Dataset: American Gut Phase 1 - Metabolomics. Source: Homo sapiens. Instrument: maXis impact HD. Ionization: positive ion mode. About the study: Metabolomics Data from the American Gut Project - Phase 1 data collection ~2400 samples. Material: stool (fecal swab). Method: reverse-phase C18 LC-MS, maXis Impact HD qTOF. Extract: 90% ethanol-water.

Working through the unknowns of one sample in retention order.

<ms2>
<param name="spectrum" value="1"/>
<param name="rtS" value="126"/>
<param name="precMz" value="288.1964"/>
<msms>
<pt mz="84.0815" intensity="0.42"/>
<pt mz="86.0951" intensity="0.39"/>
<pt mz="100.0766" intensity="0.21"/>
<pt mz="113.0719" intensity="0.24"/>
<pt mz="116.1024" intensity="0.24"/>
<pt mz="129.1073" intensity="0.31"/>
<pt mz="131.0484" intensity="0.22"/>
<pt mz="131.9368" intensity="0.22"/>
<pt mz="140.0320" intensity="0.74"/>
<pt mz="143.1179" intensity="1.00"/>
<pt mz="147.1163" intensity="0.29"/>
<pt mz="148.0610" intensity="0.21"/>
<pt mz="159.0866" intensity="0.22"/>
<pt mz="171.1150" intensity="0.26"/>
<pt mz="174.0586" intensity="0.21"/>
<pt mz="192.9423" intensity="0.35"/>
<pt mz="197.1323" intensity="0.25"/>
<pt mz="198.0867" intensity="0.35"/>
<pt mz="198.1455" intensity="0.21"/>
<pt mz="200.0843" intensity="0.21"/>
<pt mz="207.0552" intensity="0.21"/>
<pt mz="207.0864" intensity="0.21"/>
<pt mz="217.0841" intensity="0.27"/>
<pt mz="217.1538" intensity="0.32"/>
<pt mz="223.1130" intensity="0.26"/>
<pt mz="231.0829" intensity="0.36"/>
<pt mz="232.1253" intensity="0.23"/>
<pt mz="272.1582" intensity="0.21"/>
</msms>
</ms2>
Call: Precursor loses C3H9NO2 to 197.1323. Small ions: 147.1163 C11H15+.

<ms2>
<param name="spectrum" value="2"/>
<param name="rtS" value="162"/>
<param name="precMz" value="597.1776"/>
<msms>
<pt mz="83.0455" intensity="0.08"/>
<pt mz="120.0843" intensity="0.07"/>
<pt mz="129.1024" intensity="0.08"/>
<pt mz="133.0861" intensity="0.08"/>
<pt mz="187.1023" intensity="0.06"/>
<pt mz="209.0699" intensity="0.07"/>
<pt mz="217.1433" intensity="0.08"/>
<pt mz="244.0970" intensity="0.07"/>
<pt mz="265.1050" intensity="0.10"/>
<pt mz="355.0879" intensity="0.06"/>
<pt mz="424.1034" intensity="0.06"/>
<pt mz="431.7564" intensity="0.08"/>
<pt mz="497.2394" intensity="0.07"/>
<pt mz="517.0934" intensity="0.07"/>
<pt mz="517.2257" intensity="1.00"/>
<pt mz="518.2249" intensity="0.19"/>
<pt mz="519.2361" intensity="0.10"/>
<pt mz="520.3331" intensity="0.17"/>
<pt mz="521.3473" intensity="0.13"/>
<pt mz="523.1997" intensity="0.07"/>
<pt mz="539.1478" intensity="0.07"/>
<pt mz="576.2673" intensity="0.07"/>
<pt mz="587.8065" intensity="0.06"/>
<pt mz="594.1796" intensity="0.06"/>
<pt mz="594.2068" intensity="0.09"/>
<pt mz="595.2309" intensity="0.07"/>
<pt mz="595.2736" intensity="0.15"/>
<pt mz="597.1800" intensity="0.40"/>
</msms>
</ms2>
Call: Small ions: 133.0861 C6H13O3+.

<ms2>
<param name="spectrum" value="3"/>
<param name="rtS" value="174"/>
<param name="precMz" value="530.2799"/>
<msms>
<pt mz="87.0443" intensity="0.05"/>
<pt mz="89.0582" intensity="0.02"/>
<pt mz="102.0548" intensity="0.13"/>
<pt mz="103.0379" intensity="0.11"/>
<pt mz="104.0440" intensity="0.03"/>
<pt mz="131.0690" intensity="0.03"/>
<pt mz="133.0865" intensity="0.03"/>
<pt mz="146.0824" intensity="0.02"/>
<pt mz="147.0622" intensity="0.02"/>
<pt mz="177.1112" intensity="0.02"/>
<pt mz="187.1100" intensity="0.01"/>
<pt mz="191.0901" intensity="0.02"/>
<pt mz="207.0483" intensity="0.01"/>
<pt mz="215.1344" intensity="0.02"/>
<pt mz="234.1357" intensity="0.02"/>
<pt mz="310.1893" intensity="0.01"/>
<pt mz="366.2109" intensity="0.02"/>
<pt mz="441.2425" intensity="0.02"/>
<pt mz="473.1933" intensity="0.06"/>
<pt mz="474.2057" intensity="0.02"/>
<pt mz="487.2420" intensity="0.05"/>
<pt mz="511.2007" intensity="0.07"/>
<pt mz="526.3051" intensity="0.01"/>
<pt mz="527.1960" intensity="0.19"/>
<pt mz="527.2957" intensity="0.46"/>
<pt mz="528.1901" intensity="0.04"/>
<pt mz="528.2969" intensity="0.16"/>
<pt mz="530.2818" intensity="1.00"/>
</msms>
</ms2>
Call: Small ions: 103.0379 C4H7O3+, 102.0548 C4H8NO2+, 87.0443 C4H7O2+.

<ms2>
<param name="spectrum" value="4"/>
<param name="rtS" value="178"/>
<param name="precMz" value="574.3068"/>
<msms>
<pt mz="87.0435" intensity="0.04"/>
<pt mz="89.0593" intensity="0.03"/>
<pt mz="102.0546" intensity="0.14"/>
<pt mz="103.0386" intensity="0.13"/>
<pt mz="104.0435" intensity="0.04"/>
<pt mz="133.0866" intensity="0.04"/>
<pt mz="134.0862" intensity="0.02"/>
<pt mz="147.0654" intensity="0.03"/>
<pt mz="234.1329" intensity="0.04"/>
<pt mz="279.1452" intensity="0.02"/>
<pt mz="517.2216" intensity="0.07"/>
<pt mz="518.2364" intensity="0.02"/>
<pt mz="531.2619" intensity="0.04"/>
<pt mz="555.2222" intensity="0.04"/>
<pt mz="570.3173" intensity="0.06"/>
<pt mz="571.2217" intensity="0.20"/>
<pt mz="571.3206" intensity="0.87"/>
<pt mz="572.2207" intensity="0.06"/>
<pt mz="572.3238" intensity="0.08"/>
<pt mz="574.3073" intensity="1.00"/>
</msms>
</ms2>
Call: Small ions: 103.0386 C4H7O3+, 102.0546 C4H8NO2+.

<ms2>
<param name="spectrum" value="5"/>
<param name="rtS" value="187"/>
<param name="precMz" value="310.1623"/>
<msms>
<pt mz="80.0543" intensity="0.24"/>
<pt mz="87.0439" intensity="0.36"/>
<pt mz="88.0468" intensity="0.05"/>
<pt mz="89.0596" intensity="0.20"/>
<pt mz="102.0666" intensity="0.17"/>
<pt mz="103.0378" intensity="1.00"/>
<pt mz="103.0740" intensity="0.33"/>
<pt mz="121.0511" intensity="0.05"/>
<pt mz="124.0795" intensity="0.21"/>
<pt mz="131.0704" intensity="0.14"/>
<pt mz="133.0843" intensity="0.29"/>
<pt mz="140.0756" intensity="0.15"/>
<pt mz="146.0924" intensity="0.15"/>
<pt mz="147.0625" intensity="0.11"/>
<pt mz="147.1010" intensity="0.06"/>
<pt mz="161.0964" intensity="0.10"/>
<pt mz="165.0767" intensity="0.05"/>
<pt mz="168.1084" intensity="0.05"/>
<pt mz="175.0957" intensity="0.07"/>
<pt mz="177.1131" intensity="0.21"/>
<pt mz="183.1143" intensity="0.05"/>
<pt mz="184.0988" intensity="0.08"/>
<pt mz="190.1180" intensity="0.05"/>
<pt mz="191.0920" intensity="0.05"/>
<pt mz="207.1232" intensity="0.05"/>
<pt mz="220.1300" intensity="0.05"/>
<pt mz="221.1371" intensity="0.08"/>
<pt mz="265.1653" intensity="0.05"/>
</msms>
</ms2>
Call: Small ions: 147.1010 C7H15O3+, 131.0704 C6H11O3+, 89.0596 C4H9O2+, 87.0439 C4H7O2+.

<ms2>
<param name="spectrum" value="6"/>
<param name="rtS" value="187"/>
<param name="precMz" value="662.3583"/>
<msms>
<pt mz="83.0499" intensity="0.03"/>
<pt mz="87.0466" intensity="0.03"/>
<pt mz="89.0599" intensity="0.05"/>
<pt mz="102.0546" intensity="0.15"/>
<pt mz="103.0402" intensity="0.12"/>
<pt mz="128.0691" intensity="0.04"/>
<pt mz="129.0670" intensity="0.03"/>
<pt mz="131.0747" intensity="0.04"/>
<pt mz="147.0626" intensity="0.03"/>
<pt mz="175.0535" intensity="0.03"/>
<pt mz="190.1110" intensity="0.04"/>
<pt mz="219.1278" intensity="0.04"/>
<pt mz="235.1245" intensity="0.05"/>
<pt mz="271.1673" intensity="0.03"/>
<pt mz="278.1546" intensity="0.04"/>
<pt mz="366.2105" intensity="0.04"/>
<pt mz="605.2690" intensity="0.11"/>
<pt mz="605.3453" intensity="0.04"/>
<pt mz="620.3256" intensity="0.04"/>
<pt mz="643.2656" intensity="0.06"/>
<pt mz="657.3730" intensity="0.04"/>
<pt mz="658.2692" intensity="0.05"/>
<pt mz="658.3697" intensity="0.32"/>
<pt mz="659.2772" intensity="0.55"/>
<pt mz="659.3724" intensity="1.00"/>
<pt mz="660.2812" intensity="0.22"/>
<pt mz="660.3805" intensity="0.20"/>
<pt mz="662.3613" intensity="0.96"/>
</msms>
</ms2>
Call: Small ions: 102.0546 C4H8NO2+, 89.0599 C4H9O2+.

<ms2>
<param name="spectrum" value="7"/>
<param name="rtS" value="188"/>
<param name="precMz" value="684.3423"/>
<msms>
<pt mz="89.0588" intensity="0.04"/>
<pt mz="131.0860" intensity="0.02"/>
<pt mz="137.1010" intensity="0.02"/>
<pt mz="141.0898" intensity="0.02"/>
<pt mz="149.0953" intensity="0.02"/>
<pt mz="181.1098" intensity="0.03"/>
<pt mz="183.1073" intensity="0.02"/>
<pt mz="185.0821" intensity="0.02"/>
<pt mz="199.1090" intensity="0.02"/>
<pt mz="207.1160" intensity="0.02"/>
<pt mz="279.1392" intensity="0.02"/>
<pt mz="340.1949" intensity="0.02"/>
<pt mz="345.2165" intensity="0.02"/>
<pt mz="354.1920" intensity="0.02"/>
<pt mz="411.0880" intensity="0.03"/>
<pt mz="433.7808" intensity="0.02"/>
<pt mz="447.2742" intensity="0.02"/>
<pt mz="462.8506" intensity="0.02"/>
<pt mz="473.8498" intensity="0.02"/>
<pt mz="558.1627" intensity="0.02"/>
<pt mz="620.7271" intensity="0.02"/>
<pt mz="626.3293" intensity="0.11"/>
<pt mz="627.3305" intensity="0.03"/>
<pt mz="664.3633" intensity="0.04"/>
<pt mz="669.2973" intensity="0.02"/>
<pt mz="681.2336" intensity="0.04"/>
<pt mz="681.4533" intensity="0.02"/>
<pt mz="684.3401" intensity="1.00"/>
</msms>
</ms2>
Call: Small ions: 149.0953 C10H13O+, 89.0588 C4H9O2+.

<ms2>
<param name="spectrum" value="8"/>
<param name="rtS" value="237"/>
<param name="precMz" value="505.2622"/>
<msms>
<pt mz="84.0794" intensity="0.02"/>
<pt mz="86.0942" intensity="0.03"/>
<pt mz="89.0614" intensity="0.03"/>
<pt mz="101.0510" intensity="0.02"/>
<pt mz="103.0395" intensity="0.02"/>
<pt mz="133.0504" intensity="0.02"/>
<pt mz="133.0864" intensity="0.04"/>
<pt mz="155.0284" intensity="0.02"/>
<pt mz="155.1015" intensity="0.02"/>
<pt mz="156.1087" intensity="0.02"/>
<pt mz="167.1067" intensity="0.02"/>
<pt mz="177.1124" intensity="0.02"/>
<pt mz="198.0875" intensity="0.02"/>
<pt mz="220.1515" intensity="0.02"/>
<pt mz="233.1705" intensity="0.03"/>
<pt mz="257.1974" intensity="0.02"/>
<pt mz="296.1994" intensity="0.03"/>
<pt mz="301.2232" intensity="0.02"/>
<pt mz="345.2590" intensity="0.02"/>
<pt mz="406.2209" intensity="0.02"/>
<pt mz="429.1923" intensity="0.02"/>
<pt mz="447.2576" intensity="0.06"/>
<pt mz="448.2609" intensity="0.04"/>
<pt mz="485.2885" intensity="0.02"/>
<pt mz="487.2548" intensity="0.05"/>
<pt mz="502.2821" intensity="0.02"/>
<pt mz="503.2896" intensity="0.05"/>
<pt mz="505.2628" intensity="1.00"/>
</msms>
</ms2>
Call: Small ions: 167.1067 C10H15O2+, 133.0504 C6H5N4+.

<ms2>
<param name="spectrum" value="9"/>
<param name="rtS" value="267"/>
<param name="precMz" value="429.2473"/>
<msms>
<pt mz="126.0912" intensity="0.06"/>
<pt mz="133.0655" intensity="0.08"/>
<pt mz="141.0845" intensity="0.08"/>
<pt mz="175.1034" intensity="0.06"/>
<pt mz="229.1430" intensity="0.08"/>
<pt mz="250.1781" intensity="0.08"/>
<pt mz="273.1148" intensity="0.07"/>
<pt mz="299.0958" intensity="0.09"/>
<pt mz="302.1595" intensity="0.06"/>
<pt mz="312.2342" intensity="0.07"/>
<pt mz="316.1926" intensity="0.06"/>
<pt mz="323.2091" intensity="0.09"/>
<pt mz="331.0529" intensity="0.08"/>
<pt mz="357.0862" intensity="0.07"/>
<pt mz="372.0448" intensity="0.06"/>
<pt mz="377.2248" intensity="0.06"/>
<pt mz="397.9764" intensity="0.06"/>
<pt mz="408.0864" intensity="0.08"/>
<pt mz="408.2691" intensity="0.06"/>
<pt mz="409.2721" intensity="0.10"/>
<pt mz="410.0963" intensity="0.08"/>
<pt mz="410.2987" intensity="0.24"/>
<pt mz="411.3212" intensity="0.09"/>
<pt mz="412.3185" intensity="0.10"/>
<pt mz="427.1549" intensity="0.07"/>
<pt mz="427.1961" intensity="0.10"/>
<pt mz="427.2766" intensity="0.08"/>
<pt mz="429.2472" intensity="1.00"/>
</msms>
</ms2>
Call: Small ions: 126.0912 C7H12NO+.

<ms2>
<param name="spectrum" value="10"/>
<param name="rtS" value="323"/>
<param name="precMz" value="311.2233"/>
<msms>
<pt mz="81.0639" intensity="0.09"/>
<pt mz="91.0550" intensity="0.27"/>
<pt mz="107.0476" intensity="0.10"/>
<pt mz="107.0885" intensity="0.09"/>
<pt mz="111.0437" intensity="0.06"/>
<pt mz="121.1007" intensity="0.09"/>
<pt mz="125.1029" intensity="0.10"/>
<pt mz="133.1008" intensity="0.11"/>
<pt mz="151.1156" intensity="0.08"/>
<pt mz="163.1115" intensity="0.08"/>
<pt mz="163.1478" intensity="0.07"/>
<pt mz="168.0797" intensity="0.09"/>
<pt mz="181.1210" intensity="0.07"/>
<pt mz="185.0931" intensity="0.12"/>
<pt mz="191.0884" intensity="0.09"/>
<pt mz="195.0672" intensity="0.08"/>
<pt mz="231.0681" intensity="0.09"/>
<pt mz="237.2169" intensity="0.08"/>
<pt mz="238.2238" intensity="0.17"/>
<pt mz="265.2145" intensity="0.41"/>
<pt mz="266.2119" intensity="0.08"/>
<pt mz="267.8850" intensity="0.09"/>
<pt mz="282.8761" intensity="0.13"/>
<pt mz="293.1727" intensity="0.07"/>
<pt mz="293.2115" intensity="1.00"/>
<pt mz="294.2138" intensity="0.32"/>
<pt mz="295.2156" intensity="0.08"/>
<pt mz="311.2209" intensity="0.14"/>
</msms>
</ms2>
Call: Precursor loses H2O to 293.2115. Small ions: 163.1478 C12H19+, 163.1115 C11H15O+, 133.1008 C10H13+, 121.1007 C9H13+, 111.0437 C6H7O2+.

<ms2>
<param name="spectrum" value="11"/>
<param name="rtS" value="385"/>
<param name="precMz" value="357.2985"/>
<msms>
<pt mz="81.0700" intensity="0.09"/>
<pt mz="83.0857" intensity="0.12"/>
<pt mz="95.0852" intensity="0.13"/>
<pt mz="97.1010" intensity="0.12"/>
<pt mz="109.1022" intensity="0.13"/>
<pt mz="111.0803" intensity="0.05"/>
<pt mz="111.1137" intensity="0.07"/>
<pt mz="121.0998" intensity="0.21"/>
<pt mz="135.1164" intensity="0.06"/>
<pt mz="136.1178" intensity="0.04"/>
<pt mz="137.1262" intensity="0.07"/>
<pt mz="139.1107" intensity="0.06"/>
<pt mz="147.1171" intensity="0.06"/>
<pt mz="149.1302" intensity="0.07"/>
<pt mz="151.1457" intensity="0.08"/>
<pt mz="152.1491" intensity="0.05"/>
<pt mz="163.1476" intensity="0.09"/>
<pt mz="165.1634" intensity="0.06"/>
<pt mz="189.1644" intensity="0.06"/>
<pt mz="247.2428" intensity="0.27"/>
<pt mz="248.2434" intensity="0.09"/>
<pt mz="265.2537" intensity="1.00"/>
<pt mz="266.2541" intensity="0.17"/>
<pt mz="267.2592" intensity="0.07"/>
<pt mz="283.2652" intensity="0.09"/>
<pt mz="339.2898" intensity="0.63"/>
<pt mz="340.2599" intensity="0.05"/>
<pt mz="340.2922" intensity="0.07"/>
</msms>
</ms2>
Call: Ion formula probably C21H41O4+. This scan alone may not settle the call.

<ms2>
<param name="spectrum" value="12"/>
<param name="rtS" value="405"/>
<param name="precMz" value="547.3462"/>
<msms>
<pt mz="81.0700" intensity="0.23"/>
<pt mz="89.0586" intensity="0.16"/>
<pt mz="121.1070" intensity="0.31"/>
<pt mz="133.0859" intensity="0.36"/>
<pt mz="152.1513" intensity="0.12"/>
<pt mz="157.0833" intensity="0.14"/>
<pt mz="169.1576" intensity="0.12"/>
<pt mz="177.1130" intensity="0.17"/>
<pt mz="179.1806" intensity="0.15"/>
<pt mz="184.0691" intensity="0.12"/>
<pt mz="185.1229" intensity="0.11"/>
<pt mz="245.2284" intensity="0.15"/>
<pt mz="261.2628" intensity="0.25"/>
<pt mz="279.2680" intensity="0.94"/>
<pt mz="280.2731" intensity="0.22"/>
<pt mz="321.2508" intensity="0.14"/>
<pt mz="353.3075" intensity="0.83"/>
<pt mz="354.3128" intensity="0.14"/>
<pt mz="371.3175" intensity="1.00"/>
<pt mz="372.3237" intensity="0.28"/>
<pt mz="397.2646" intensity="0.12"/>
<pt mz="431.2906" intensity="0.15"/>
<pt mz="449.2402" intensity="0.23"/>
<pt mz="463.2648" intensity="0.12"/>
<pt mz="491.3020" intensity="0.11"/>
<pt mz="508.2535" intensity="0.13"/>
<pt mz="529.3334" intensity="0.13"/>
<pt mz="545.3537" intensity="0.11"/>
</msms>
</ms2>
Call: Ion formula probably C28H51O10+. This scan alone may not settle the call.

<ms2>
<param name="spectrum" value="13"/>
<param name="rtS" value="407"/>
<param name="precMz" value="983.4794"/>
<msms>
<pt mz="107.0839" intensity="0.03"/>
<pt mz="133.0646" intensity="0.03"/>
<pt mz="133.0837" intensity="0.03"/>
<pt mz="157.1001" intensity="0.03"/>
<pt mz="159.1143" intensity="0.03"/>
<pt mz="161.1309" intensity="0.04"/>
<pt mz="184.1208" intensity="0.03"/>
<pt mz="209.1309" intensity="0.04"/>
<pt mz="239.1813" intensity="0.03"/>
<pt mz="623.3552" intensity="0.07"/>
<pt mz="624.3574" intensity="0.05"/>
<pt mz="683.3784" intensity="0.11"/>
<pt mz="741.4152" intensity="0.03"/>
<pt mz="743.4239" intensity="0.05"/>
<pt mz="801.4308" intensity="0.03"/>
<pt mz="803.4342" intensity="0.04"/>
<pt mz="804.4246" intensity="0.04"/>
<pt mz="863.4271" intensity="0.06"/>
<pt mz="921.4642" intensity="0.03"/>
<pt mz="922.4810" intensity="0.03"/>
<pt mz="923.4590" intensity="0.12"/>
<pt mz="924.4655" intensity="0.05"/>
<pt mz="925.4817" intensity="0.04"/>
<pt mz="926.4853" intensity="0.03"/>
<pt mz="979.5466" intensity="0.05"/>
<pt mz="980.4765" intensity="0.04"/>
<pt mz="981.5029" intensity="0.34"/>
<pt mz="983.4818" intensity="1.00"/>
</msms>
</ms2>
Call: Ion formula probably C47H76NaO20+. This scan alone may not settle the call.

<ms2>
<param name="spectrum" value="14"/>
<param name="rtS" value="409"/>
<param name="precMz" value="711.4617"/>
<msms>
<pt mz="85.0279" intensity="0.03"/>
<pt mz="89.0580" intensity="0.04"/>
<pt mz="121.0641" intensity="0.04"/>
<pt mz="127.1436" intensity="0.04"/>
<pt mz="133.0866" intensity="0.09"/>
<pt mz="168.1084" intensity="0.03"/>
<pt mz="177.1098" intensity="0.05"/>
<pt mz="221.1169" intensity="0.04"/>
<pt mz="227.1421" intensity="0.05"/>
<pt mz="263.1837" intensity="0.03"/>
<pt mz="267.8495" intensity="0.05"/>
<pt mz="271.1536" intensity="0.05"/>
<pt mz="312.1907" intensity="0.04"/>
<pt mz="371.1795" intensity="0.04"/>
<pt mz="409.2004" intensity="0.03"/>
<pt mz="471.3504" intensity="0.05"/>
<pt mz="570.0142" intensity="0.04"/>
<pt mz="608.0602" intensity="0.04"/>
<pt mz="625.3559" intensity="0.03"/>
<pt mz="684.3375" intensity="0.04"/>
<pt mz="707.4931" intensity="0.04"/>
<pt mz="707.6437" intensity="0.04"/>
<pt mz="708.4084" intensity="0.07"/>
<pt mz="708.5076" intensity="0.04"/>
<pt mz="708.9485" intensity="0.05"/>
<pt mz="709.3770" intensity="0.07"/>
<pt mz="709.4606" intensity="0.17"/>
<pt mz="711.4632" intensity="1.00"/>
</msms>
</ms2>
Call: Small ions: 121.0641 C8H9O+, 85.0279 C4H5O2+.

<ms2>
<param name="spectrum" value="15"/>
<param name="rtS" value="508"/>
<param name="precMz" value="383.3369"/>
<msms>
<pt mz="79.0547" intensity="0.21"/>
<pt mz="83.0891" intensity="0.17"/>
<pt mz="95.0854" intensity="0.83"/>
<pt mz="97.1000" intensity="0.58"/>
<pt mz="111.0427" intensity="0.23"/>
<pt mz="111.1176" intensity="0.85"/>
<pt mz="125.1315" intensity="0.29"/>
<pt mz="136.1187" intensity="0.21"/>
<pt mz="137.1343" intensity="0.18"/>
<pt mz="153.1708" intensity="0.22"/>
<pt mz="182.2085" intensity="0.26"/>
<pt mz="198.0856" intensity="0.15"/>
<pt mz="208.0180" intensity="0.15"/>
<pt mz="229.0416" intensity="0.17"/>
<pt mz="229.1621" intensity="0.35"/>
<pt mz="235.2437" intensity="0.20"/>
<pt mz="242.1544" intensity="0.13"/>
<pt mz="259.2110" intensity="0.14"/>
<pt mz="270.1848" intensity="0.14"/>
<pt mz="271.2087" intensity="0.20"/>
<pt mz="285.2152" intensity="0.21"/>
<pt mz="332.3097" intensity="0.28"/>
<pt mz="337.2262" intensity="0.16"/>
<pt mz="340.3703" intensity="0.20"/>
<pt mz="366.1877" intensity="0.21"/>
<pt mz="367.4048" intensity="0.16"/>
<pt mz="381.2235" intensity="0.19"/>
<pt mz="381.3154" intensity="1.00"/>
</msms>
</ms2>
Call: Small ions: 125.1315 C9H17+, 95.0854 C7H11+.

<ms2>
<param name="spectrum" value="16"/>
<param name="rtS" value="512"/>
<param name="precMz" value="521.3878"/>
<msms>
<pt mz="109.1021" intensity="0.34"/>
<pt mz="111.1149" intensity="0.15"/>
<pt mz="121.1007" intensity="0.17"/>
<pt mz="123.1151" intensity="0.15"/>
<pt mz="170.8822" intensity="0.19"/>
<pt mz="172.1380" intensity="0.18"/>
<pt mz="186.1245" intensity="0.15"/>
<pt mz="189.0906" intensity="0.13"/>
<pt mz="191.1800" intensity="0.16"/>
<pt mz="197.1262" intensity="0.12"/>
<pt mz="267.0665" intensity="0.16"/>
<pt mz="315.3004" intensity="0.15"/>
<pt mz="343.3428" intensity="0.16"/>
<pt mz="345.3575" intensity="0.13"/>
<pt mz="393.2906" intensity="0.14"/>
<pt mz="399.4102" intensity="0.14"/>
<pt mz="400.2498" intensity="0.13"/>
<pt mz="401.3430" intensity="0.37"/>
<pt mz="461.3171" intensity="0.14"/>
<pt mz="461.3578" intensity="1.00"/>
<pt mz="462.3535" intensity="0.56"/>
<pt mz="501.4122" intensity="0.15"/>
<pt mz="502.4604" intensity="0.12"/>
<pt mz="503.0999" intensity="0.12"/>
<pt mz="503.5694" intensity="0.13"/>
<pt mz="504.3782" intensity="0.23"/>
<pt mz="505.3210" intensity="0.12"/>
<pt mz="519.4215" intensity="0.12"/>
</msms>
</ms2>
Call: Small ions: 121.1007 C9H13+.
